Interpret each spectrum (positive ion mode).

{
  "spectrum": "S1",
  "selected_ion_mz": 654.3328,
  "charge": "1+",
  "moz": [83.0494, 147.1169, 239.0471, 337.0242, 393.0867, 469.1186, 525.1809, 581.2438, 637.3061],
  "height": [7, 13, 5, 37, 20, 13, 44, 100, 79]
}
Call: Precursor loses NH3 to 637.3061. Main product ions: 637.3061 C33H51O8P2+, 581.2438 C29H43O8P2+, 525.1809 C25H35O8P2+. [M+NH4]+ of C33H50O8P2; best candidate, uncertain: CC(C)(C)c1ccc(OP2(=O)OCC3(CO2)COP(=O)(Oc2ccc(C(C)(C)C)cc2C(C)(C)C)OC3)c(C(C)(C)C)c1. Class: Organic phosphoric acids and derivatives. Confidence 0.66. It comes off at 663 s.
Structure candidates for C33H50O8P2 [M+NH4]+, most likely first: 0.66 CC(C)(C)c1ccc(OP2(=O)OCC3(CO2)COP(=O)(Oc2ccc(C(C)(C)C)cc2C(C)(C)C)OC3)c(C(C)(C)C)c1; 0.34 not listed

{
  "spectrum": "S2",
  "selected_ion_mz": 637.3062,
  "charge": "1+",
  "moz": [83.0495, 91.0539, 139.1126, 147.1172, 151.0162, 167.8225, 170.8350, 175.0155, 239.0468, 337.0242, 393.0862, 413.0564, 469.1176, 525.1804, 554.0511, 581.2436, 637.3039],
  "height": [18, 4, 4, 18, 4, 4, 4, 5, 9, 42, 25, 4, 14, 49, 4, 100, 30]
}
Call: Precursor loses C4H8 to 581.2436. [M+H]+ of C33H50O8P2; best candidate, uncertain: CC(C)(C)c1ccc(OP2(=O)OCC3(CO2)COP(=O)(Oc2ccc(C(C)(C)C)cc2C(C)(C)C)OC3)c(C(C)(C)C)c1. Confidence 0.64. It comes off at 664 s.
Structure candidates for C33H50O8P2 [M+H]+, most likely first: 0.64 CC(C)(C)c1ccc(OP2(=O)OCC3(CO2)COP(=O)(Oc2ccc(C(C)(C)C)cc2C(C)(C)C)OC3)c(C(C)(C)C)c1; 0.36 not listed

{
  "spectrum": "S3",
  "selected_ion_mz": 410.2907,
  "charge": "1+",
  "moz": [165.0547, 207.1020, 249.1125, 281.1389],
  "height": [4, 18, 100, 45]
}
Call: Tentative composition C23H40NO5+. Another ion of the same compound would help confirm this. Some main peaks are unassigned, so the spectrum may be mixed. It comes off at 664 s.

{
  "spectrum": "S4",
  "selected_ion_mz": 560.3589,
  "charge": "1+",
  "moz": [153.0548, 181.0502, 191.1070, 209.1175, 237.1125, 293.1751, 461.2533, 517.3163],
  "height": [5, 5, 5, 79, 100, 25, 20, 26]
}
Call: Fragment formulas: 237.1125 C13H17O4+, 209.1175 C12H17O3+. Tentative composition C32H50NO7+. Confidence 0.77. It comes off at 665 s.

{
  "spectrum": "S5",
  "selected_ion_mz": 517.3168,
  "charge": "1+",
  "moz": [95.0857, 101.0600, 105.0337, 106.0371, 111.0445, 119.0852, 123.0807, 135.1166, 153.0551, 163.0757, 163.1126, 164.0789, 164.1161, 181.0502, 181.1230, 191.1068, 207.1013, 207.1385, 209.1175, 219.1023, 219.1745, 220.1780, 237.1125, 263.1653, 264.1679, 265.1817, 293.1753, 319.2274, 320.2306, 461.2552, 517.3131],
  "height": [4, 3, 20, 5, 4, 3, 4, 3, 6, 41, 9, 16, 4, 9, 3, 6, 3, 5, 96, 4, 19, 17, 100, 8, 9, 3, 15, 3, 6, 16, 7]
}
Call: Precursor loses C4H8 to 461.2552. Composition C30H45O7+; not identified further. This scan alone may not settle the call. Confidence 0.97. It comes off at 665 s.

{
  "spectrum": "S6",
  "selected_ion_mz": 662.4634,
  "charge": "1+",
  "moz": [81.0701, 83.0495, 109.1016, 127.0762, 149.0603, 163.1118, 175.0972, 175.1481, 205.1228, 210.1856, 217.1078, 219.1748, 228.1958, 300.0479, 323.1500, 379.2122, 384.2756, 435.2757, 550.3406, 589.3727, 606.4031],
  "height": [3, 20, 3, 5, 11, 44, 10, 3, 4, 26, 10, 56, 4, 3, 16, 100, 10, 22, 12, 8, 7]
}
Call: Tentative composition C38H64NO8+. Confidence 0.53. It comes off at 668 s.

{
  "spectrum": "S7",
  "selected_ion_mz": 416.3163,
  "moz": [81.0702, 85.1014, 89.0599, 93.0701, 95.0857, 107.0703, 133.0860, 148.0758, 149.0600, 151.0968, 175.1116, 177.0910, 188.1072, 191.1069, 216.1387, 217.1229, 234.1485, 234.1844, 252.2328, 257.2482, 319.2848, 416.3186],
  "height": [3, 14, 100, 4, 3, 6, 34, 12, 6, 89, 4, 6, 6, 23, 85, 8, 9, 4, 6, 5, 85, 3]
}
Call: Composition C26H42NO3+; not identified further. This scan alone may not settle the call. Confidence 0.96. It comes off at 669 s.

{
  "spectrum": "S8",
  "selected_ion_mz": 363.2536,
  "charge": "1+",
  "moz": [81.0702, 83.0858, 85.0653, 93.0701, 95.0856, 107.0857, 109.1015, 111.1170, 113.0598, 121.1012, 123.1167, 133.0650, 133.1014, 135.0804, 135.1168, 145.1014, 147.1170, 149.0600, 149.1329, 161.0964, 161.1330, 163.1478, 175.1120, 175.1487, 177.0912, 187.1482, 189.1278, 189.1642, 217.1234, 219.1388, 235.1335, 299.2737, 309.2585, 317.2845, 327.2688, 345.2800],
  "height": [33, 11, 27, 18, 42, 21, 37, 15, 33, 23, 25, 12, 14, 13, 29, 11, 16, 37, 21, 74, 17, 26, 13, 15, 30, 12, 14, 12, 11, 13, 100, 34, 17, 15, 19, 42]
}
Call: Ion C22H35O4+, likely [M+H]+ of C22H34O4; structure open. Confidence 0.75. It comes off at 670 s.

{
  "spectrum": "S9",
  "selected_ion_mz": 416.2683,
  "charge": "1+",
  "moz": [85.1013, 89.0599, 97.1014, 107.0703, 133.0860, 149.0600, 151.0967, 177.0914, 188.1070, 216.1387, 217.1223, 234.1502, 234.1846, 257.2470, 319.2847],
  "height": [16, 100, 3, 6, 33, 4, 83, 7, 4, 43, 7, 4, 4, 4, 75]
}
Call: Composition C18H42NO7S+; not identified further. Class: Organic sulfuric acids and derivatives. This scan alone may not settle the call. Confidence 0.96. It comes off at 671 s.

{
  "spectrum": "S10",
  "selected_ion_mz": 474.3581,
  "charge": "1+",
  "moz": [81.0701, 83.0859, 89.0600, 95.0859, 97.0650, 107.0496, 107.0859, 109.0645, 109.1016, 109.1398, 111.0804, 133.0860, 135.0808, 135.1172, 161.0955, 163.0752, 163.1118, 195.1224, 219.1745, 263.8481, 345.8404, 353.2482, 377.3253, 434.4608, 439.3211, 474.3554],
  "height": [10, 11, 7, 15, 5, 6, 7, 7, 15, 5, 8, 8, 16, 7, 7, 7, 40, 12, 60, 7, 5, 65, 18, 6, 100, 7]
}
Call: Precursor loses H2O + NH3 to 439.3211. Ion C29H48NO4+, likely [M+NH4]+ of C29H44O4; structure open. This scan alone may not settle the call. Confidence 0.87. It comes off at 673 s.

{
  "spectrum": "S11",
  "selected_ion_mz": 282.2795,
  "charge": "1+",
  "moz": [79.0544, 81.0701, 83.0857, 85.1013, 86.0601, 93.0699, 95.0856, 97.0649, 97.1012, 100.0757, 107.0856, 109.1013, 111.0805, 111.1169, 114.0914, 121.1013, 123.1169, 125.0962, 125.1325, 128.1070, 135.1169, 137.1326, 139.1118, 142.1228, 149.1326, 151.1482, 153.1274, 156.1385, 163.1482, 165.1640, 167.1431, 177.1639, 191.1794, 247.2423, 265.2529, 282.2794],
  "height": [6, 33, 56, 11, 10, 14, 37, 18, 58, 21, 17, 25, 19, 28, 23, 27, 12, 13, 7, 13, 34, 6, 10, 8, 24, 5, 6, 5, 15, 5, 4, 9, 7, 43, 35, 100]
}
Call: Precursor loses NH3 to 265.2529, H2O + NH3 to 247.2423. A weak lead: FA 18:1 amide, C18H35NO, [M+H]+. Confidence 0.52. It comes off at 674 s.

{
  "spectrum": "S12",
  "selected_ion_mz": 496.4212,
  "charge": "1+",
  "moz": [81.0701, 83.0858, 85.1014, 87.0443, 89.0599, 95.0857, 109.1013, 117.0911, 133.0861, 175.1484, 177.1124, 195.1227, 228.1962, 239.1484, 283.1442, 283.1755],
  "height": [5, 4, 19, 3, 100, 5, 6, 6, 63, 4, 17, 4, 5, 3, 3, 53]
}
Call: Peaks explained: 283.1755 C12H27O7+, 228.1962 C13H26NO2+, 117.0911 C6H13O2+, 109.1013 C8H13+, 95.0857 C7H11+, 85.1014 C6H13+. Tentatively 3,6,9,12,15,18-Hexaoxadotriacontan-1-ol, CCCCCCCCCCCCCCOCCOCCOCCOCCOCCOCCO or a related isomer (C26H54O7, [M+NH4]+). Class: Organooxygen compounds. Confidence 0.57. It comes off at 675 s.
Structure candidates for C26H54O7 [M+NH4]+, most likely first: 0.57 3,6,9,12,15,18-Hexaoxadotriacontan-1-ol, CCCCCCCCCCCCCCOCCOCCOCCOCCOCCOCCO; 0.43 not listed

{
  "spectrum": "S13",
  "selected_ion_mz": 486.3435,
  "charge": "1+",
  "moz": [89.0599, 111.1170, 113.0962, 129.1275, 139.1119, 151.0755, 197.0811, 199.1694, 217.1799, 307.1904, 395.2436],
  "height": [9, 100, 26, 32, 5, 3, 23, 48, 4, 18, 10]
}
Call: Low-mass fragments fit 139.1119 C9H15O+, 129.1275 C8H17O+, 113.0962 C7H13O+, 111.1170 C8H15+, 89.0599 C4H9O2+. Formula candidates: C26H48NO7+ (score 0.64, explains 88%). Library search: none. It comes off at 676 s.

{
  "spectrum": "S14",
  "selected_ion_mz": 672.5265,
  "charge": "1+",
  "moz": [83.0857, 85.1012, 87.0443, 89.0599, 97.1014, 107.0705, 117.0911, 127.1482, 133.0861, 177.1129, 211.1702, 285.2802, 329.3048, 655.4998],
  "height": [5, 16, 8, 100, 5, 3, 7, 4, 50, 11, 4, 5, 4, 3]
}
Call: Tentatively CCCCCCCCCCCCCCOCCOCCOCCOCCOCCOCCOCCOCCOCCOCCO or a related isomer (C34H70O11, [M+NH4]+). Class: Organooxygen compounds. Confidence 0.56. It comes off at 678 s.
Structure candidates for C34H70O11 [M+NH4]+, most likely first: 0.56 CCCCCCCCCCCCCCOCCOCCOCCOCCOCCOCCOCCOCCOCCOCCO; 0.44 not listed

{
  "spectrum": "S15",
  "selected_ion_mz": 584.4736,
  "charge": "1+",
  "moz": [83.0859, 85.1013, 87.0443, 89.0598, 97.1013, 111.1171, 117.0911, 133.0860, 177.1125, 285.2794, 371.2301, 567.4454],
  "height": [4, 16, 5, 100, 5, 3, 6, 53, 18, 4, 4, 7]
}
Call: Tentatively CCCCCCCCCCCCCCOCCOCCOCCOCCOCCOCCOCCOCCO or a related isomer (C30H62O9, [M+NH4]+). Confidence 0.65. It comes off at 679 s.
Structure candidates for C30H62O9 [M+NH4]+, most likely first: 0.65 CCCCCCCCCCCCCCOCCOCCOCCOCCOCCOCCOCCOCCO; 0.35 not listed

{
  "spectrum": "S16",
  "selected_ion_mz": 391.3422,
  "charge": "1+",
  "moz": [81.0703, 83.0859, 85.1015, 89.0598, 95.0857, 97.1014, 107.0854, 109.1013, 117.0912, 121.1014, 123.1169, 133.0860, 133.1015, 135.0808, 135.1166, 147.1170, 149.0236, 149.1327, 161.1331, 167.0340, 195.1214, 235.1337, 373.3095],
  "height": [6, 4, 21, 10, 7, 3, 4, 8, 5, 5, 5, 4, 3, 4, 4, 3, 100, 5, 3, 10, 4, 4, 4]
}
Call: Main product ions: 109.1013 C8H13+, 95.0857 C7H11+, 85.1015 C6H13+. Ion C22H47O5+, likely [M+H]+ of C22H46O5; structure open. It comes off at 680 s.

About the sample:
Source given for the study: environmental samples
Mass spectrometer: Q Exactive
Study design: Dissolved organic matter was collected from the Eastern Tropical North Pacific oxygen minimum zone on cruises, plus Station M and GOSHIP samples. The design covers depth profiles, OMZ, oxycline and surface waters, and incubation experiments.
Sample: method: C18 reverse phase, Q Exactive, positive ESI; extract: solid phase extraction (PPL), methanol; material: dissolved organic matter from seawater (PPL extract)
Project: Lab ETNP 2017 and 2018
MassIVE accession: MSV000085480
